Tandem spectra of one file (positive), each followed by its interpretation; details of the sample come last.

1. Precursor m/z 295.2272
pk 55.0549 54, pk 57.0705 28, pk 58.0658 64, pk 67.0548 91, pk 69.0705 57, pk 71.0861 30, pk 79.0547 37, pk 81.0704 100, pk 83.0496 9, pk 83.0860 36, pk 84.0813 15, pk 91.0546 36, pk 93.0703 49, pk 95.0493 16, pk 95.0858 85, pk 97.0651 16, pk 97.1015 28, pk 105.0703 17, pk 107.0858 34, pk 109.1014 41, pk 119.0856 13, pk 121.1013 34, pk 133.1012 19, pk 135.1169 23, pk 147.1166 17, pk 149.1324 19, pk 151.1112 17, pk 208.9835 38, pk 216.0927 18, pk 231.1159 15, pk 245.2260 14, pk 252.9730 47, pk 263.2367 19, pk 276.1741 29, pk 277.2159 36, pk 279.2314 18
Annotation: Small ions: 149.1324 C11H17+, 135.1169 C10H15+, 133.1012 C10H13+, 121.1013 C9H13+, 119.0856 C9H11+, 109.1014 C8H13+, 107.0858 C8H11+, 105.0703 C8H9+, 97.1015 C7H13+, 97.0651 C6H9O+, 95.0858 C7H11+, 95.0493 C6H7O+, 93.0703 C7H9+, 91.0546 C7H7+, 84.0813 C5H10N+, 83.0860 C6H11+, 83.0496 C5H7O+, 81.0704 C6H9+, 79.0547 C6H7+, 71.0861 C5H11+, 67.0548 C5H7+. Commonly read as 91.0546 (benzyl or tropylium), though other structures fit. No formula scored well. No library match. Retention 147 s.

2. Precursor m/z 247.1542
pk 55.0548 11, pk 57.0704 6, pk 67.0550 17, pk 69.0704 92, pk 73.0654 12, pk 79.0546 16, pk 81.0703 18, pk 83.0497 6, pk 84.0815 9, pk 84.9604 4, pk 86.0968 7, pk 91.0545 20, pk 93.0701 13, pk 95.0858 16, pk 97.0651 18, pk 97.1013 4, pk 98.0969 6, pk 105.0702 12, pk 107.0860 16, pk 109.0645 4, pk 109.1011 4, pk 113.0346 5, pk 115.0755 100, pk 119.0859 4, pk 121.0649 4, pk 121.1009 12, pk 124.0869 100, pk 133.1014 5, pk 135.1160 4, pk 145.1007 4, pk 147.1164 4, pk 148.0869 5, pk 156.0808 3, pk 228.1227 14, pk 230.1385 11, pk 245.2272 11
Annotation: Tentative composition C12H23O5+. This ion alone may not settle the call. Retention 148 s.
Peak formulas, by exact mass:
- 55.0548 = C4H7+ loss of C8H16O5
- 57.0704 = C4H9+ loss of C8H14O5
- 67.0550 = C5H7+ loss of C7H16O5
- 69.0704 = C5H9+ loss of C7H14O5
- 73.0654 = C4H9O+ loss of C8H14O4
- 79.0546 = C6H7+ loss of C6H16O5
- 81.0703 = C6H9+ loss of C6H14O5
- 83.0497 = C5H7O+ loss of C7H16O4
- 91.0545 = C7H7+ loss of C5H16O5
- 93.0701 = C7H9+ loss of C5H14O5
- 95.0858 = C7H11+ loss of C5H12O5
- 97.0651 = C6H9O+ loss of C6H14O4
- 97.1013 = C7H13+ loss of C5H10O5
- 105.0702 = C8H9+ loss of C4H14O5
- 107.0860 = C8H11+ loss of C4H12O5
- 115.0755 = C6H11O2+ loss of C6H12O3
- 119.0859 = C9H11+ loss of C3H12O5
- 121.1009 = C9H13+ loss of C3H10O5
- 133.1014 = C10H13+ loss of C2H10O5

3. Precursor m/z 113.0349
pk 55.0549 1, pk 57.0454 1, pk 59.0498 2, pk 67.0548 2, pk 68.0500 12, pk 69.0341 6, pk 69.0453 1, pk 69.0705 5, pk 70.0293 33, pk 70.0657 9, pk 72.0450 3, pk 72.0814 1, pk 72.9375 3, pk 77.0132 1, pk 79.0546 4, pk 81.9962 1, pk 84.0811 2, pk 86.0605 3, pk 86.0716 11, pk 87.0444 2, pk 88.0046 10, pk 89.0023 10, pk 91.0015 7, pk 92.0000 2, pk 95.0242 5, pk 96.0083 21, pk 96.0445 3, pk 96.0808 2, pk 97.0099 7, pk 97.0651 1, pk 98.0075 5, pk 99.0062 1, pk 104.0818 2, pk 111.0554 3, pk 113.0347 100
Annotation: Ion C4H5N2O2+, likely [M+H]+ of C4H4N2O2; structure open. Retention 150 s.

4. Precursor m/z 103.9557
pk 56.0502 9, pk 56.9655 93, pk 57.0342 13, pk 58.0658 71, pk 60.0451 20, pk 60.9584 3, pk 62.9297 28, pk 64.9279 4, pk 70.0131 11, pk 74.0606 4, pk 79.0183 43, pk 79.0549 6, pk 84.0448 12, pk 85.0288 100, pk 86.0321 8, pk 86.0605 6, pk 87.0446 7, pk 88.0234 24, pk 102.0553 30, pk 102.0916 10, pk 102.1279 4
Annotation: No formula scored well. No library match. Retention 150 s.

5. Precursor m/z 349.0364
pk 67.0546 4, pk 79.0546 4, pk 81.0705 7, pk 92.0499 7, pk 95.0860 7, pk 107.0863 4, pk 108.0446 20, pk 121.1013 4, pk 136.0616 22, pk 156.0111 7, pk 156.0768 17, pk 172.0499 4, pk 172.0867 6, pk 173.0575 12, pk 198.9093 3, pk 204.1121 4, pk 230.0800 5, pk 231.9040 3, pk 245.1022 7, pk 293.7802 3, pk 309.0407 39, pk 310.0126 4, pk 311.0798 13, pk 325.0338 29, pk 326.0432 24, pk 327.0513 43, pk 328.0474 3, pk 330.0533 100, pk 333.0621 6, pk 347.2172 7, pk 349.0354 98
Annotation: Tentative composition C12H14KN4O4S+. A better scan would help confirm this. Retention 151 s.

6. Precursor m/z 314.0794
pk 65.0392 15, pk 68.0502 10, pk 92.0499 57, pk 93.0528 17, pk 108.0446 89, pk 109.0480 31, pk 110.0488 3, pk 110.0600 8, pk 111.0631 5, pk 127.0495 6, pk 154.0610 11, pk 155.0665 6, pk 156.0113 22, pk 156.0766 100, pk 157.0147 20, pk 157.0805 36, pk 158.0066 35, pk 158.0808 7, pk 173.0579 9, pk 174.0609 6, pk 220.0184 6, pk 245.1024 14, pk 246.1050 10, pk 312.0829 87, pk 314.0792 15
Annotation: Small ions: 156.0766 C6H10N3O2+, 154.0610 C6H8N3O2+, 110.0600 C6H8NO+, 108.0446 C6H6NO+, 92.0499 C6H6N+, 65.0392 C5H5+. No formula scored well. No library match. Retention 152 s.

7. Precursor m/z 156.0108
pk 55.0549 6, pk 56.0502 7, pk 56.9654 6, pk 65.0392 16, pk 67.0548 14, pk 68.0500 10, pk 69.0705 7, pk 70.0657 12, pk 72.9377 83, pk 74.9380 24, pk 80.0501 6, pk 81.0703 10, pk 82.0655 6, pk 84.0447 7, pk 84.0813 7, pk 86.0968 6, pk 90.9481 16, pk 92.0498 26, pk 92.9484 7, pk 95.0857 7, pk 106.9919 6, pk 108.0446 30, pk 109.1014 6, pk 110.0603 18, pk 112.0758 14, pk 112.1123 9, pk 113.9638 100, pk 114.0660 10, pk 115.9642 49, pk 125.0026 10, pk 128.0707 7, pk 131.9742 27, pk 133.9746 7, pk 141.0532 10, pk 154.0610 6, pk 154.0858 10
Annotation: Ion C6H6NO2S+, likely [M+H]+ of C6H5NO2S; structure open. Retention 152 s.

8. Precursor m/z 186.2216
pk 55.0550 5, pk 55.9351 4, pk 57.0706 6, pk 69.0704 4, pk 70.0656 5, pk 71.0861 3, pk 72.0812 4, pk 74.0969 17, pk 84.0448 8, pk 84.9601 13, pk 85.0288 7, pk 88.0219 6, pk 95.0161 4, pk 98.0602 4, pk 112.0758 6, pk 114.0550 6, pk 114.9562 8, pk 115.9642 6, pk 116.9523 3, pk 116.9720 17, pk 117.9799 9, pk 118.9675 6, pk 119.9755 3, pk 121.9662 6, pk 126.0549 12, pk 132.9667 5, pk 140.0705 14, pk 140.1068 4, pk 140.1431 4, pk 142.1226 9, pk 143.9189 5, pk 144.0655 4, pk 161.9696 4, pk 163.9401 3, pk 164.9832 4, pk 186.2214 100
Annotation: Tentative composition C12H28N+. A better scan would help confirm this. Retention 152 s.

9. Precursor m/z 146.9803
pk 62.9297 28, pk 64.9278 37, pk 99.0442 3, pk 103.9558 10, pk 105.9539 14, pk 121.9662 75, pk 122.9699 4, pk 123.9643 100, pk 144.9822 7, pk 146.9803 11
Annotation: Likely inorganic or metal-containing ion. Retention 153 s.

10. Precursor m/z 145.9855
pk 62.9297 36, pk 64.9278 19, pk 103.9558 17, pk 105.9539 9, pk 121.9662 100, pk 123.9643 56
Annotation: Likely inorganic or metal-containing ion. Retention 153 s.

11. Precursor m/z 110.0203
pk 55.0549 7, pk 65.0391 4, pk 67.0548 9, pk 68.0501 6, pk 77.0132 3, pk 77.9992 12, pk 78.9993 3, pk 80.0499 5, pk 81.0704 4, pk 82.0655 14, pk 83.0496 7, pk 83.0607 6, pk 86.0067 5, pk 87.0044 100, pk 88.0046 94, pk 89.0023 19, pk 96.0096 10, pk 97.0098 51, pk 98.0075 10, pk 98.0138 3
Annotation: Reads as magnesium adduct ion (MgC2H4N3O+). A better scan would help confirm this. Retention 153 s.

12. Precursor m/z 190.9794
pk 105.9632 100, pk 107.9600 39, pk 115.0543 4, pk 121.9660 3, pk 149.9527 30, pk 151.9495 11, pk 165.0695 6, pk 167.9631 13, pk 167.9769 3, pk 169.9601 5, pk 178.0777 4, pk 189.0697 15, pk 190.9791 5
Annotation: Likely inorganic or metal-containing ion. Retention 153 s.

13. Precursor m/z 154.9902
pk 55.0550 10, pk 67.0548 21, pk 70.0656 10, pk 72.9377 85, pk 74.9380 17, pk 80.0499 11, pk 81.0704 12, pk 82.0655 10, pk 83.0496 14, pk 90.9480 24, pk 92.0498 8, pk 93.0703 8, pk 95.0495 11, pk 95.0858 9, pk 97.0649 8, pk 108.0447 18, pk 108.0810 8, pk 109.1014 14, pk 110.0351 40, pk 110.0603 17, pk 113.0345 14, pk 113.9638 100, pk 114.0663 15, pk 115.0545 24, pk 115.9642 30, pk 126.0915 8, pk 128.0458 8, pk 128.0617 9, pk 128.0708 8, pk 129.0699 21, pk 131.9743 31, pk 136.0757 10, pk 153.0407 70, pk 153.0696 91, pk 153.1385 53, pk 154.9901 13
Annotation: Reads as iron adduct ion (FeC4H7N2O+). Retention 155 s.

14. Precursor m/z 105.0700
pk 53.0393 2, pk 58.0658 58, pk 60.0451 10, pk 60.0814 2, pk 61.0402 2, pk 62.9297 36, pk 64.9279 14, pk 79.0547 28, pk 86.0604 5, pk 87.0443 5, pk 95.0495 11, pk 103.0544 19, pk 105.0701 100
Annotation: Tentative composition C8H9+. A better scan would help confirm this. Retention 155 s.

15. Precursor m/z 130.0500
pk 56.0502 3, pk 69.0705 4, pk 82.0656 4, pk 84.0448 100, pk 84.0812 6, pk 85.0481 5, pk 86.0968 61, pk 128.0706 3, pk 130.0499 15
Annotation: [M+H]+ of C5H7NO3; probably Pyroglutamic acid, O=C1CCC(C(=O)O)N1 or a near isomer. Retention 156 s.
Peak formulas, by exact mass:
- 84.0448 = C4H6NO+ loss of CH2O2
- 130.0499 = precursor
Structure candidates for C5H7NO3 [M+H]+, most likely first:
- Pyroglutamic acid, O=C1CCC(C(=O)O)N1 0.39
- 4-hydroxy-2,3-dihydro-1H-pyrrole-2-carboxylic acid, O=C(O)C1CC(O)=CN1 0.03
- something else 0.58

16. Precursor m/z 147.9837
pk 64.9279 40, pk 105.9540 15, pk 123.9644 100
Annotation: Likely inorganic or metal-containing ion. Retention 157 s.

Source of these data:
Instrument: Q Exactive Plus
Sample: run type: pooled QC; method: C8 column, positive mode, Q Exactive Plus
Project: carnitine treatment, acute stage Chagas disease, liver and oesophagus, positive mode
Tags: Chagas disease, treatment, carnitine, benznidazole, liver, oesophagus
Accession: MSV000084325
